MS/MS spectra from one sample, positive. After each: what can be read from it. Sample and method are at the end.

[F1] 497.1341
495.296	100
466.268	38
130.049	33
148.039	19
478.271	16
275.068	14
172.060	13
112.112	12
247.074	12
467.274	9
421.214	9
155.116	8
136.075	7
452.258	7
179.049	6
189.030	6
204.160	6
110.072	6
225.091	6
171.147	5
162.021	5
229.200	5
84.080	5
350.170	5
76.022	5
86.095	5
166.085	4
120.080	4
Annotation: Best ion formula, uncertain: C20H25N4O9S+. Much of the strong signal is not assigned to this ion. Retention time: 177 s.

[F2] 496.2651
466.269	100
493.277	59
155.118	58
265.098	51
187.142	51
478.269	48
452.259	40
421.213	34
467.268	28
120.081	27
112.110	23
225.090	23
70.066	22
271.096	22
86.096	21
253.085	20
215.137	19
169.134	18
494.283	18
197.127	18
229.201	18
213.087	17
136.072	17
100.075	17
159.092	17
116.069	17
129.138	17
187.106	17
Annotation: Fragments with one fitting formula: 129.138 C7H17N2+, 86.096 C5H12N+. Retention time: 180 s.

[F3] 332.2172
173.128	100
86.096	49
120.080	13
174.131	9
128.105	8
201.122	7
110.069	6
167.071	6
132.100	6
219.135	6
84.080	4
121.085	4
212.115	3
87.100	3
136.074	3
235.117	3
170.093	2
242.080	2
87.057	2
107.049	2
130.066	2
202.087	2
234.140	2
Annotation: [M+H]+ of C15H29N3O5; a weak lead is Ser-Ile-Leu, CCC(C)C(NC(=O)C(N)CO)C(=O)NC(CC(C)C)C(=O)O or something close to it. (p = 0.51). Retention time: 182 s.
Structure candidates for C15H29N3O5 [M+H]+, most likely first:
- Ser-Ile-Ile, CCC(C)C(NC(=O)C(NC(=O)C(N)CO)C(C)CC)C(=O)O, p=0.16
- Ser-Ile-Leu, CCC(C)C(NC(=O)C(N)CO)C(=O)NC(CC(C)C)C(=O)O, p=0.10
- Ser-Leu-Leu, CC(C)CC(NC(=O)C(CC(C)C)NC(=O)C(N)CO)C(=O)O, p=0.04
- Ser-Leu-Ile, CCC(C)C(NC(=O)C(CC(C)C)NC(=O)C(N)CO)C(=O)O, p=0.04
- other, p=0.66

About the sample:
Sample origin: Mus musculus
Acquired on: maXis
Study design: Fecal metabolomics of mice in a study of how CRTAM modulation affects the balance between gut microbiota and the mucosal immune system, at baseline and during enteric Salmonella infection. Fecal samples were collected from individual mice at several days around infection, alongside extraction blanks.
Extract: 50% methanol
Sex: male
Health: unhealthy (Salmonella infected)
Method: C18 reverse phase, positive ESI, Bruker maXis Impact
Material: feces
Time: day 11
Treatment: Salmonella infection
Title: SEED - Mouse Fecal Samples
